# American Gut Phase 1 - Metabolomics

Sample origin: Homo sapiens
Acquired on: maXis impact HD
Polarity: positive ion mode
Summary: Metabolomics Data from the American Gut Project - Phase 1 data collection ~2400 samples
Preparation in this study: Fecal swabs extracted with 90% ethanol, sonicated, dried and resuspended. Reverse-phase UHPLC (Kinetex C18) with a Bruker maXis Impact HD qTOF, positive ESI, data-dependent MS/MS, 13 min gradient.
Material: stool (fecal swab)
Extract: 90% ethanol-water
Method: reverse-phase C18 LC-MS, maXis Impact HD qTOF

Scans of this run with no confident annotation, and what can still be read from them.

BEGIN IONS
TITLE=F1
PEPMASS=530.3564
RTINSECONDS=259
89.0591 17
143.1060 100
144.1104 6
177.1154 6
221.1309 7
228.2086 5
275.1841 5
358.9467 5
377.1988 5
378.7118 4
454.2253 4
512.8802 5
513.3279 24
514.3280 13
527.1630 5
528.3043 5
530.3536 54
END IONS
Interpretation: C24H52NO11+; most likely C24H48O11 as [M+NH4]+. No structure assigned. Likely class: Fatty Acyls. A better scan would help confirm this.
Possible structures for C24H48O11 [M+NH4]+ (probability): CCCCCC(=O)OCCOCCOCCOCCOCCOCCOCCOCCOCCO, p=35% | CCC(C)CC(=O)OCCOCCOCCOCCOCCOCCOCCOCCOCCO (in silico), p=5% | something else, p=60%
Assigned peaks: 89.0591 = C4H9O2+ | 143.1060 = C8H15O2+ | 221.1309 = C17H17+ | 275.1841 = C14H27O5+ | 513.3279 = C24H49O11+ (NH3 lost) | 530.3536 = C24H52NO11+ precursor

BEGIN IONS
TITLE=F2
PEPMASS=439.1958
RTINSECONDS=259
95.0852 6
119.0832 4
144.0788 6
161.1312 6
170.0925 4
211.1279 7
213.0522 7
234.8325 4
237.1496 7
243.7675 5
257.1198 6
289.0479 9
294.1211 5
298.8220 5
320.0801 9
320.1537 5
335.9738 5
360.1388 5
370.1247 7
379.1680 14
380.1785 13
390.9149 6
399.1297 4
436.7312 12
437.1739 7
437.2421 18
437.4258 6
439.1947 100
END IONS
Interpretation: Best ion formula, uncertain: C20H32NaO9+. A better scan would help confirm this.

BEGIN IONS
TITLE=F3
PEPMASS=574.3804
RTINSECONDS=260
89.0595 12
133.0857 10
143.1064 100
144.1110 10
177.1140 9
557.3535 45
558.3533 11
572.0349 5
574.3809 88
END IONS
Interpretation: [M+NH4]+ of C26H52O12; best candidate, uncertain: CCCCCC(=O)OCCOCCOCCOCCOCCOCCOCCOCCOCCOCCO. Likely class: Fatty Acyls.
Possible structures for C26H52O12 [M+NH4]+ (probability): CCCCCC(=O)OCCOCCOCCOCCOCCOCCOCCOCCOCCOCCO, p=69% | CCC(C)(C)C(=O)OCCOCCOCCOCCOCCOCCOCCOCCOCCOCCO, p=4% | something else, p=27%
Assigned peaks: 89.0595 = C4H9O2+ | 133.0857 = C6H13O3+ | 143.1064 = C8H15O2+ | 557.3535 = C26H53O12+ (NH3 lost) | 574.3809 = C26H56NO12+ precursor

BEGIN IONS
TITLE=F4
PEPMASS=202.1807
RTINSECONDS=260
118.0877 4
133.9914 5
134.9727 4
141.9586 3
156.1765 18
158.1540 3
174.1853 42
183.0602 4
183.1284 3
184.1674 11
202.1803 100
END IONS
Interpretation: C11H24NO2+; most likely C11H23NO2 as [M+H]+. No structure assigned. A better scan would help confirm this.
Assigned peaks: 158.1540 = C9H20NO+ (C2H4O lost) | 174.1853 = C10H24NO+ (CO lost) | 202.1803 = C11H24NO2+ precursor

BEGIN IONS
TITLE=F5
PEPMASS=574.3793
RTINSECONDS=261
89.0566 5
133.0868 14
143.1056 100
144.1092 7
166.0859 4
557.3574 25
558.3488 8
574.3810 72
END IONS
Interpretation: [M+NH4]+ of C26H52O12; best candidate, uncertain: CCCCCC(=O)OCCOCCOCCOCCOCCOCCOCCOCCOCCOCCO. Likely class: Fatty Acyls.
Possible structures for C26H52O12 [M+NH4]+ (probability): CCCCCC(=O)OCCOCCOCCOCCOCCOCCOCCOCCOCCOCCO, p=67% | CCC(C)(C)C(=O)OCCOCCOCCOCCOCCOCCOCCOCCOCCOCCO, p=4% | something else, p=29%
Assigned peaks: 143.1056 = C8H15O2+ | 166.0859 = C9H12NO2+ | 558.3488 = C25H52NO12+ (CH4 lost) | 574.3810 = C26H56NO12+ precursor

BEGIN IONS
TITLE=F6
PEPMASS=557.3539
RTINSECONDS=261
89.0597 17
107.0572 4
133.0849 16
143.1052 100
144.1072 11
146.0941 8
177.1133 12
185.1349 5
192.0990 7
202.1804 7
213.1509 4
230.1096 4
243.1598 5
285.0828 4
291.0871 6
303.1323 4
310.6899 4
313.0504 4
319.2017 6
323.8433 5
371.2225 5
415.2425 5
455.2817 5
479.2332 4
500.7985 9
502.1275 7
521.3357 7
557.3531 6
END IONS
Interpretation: Best ion formula, uncertain: C26H53O12+.

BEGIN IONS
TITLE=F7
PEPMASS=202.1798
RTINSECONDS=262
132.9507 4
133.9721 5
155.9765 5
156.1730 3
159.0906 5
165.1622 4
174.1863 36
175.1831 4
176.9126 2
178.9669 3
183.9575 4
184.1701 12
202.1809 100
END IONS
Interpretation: Composition C11H24NO2+; not identified further. A better scan would help confirm this.

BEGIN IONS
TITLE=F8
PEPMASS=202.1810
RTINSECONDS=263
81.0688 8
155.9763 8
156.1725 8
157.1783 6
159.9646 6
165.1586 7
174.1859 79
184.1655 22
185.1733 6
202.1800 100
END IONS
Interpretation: C11H24NO2+; most likely C11H23NO2 as [M+H]+. No structure assigned. A better scan would help confirm this.
Assigned peaks: 81.0688 = C6H9+ | 174.1859 = C10H24NO+ (CO lost) | 202.1800 = C11H24NO2+ precursor

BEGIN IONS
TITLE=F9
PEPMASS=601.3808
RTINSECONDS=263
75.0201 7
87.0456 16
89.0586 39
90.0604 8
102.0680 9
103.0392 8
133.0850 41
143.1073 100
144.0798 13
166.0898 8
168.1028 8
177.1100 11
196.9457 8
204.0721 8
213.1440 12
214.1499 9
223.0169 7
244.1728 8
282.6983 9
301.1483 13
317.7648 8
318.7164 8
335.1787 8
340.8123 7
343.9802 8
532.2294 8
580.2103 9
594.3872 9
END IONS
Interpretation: Best ion formula, uncertain: C28H57O13+.
Assigned peaks: 89.0586 = C4H9O2+ | 103.0392 = C4H7O3+ | 133.0850 = C6H13O3+ | 143.1073 = C8H15O2+ | 301.1483 = C11H25O9+

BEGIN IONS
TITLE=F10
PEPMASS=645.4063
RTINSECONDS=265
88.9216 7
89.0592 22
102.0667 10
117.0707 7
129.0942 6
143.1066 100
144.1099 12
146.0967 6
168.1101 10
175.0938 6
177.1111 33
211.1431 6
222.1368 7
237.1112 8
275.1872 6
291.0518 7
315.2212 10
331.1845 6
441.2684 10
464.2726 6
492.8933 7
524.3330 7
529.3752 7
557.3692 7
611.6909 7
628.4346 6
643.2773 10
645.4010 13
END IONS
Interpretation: Best ion formula, uncertain: C30H61O14+.
Possible structures for C30H60O14 [M+H]+ (probability): CCCCCC(=O)OCCOCCOCCOCCOCCOCCOCCOCCOCCOCCOCCOCCO, p=14% | something else, p=86%
Assigned peaks: 89.0592 = C4H9O2+ | 143.1066 = C8H15O2+ | 177.1111 = C8H17O4+ | 237.1112 = C13H17O4+ | 441.2684 = C20H41O10+ | 529.3752 = C29H53O8+ | 645.4010 = C30H61O14+ precursor

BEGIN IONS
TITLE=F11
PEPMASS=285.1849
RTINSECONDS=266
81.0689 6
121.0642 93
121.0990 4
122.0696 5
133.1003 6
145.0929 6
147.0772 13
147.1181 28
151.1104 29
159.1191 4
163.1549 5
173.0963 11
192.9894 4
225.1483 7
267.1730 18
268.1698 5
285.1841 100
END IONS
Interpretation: [M+H]+ of C19H24O2; a weak lead is Androsta-1,4-Dien-3,17-Dione, CC12C=CC(=O)C=C1CCC1C2CCC2(C)C(=O)CCC12 or something close to it. A better scan would help confirm this.
Possible structures for C19H24O2 [M+H]+ (probability): Androsta-1,4-Dien-3,17-Dione, CC12C=CC(=O)C=C1CCC1C2CCC2(C)C(=O)CCC12, p=31% | CC12CCC3C(CCC4=CC(=O)C=CC43C)C1CC(=O)C2, p=14% | something else, p=55%
Assigned peaks: 81.0689 = C6H9+ | 121.0642 = C8H9O+ | 133.1003 = C10H13+ | 173.0963 = C12H13O+ | 267.1730 = C19H23O+ (H2O lost) | 285.1841 = C19H25O2+ precursor

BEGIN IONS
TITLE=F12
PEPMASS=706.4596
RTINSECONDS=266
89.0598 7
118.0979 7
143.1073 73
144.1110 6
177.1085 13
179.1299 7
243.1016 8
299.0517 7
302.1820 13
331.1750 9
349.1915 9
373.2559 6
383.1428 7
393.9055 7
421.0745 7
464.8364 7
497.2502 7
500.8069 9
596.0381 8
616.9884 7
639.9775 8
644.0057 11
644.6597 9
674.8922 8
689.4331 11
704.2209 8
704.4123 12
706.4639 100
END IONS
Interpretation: Precursor loses NH3 to 689.4331. Low-mass fragments fit 143.1073 C8H15O2+, 118.0979 C4H12N3O+, 89.0598 C4H9O2+. Candidate ion formulas, none certain: C38H64N3O9+ 0.12.

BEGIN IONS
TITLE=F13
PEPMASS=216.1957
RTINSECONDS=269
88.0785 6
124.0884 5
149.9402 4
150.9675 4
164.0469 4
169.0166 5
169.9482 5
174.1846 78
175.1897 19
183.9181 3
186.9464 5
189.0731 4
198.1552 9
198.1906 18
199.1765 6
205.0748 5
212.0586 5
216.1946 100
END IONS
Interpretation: C12H26NO2+; most likely C12H25NO2 as [M+H]+. No structure assigned.
Possible structures for C12H25NO2 [M+H]+ (probability): CC(=O)NCCCCCCCCCCO (in silico), p=7% | N-ethyl-N-(8-hydroxyoctyl)acetamide, CCN(CCCCCCCCO)C(C)=O, p=5% | something else, p=88%
Assigned peaks: 174.1846 = C10H24NO+ (C2H2O lost) | 216.1946 = C12H26NO2+ precursor

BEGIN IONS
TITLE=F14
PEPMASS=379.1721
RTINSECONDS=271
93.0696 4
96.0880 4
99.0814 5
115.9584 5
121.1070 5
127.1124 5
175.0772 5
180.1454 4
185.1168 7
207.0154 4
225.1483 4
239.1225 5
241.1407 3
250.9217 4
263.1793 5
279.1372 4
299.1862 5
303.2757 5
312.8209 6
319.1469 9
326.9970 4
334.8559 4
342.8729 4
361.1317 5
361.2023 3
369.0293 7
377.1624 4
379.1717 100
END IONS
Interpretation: Best ion formula, uncertain: C18H28NaO7+. A better scan would help confirm this.

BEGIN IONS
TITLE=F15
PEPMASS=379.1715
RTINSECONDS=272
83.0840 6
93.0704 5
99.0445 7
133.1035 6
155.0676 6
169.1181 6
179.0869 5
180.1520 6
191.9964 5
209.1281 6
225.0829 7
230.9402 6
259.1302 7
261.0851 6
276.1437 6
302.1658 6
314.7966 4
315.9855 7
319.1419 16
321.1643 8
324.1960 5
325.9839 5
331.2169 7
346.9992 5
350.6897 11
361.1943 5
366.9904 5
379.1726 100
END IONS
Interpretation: Best ion formula, uncertain: C18H28NaO7+. A better scan would help confirm this.

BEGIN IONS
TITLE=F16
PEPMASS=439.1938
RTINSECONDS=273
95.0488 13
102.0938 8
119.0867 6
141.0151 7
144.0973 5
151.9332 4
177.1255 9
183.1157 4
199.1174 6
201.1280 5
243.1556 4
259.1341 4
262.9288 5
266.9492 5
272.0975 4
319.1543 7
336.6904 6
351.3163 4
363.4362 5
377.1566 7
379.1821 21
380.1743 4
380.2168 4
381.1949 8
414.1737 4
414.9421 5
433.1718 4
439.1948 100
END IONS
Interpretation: Best ion formula, uncertain: C20H32NaO9+. A better scan would help confirm this.

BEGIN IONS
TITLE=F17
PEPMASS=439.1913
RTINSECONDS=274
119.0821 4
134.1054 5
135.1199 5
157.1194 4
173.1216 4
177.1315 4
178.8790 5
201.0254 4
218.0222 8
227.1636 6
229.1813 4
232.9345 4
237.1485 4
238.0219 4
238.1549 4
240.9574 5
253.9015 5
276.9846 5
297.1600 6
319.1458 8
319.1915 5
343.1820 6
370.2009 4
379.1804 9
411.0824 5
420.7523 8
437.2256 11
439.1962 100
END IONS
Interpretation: Best ion formula, uncertain: C20H32NaO9+. A better scan would help confirm this.

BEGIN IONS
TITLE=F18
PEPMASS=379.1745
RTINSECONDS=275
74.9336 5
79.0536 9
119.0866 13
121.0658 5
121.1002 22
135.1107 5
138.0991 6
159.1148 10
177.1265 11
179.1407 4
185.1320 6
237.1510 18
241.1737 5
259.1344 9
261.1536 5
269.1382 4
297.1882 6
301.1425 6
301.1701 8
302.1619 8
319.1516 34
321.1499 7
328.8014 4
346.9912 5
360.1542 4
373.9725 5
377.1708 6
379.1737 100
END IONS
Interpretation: Composition C18H28NaO7+; not identified further. A better scan would help confirm this.

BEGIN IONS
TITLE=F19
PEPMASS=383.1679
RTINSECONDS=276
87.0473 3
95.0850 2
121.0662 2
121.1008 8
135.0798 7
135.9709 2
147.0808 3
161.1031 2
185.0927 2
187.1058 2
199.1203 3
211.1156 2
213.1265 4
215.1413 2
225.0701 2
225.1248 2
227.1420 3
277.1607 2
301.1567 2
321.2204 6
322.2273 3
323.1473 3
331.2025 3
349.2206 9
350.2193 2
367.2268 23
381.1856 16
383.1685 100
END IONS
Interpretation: Best ion formula, uncertain: C17H28NaO8+. A better scan would help confirm this.
